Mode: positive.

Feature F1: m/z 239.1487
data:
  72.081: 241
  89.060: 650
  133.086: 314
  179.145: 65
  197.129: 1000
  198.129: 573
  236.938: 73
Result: Tentative composition C10H23O6+. Much of the strong signal is not assigned to this ion. Retention 16.3 min.

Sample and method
Listed for the study as a whole: Maribacter ulvicola strain DSM 15366, Algoriphagus sp. PR1, Zobellia uliginosa, Labrenzia sp. 011
Extract: SPE with methanol steps (20, 50, 100%)
Medium: marine broth
Study: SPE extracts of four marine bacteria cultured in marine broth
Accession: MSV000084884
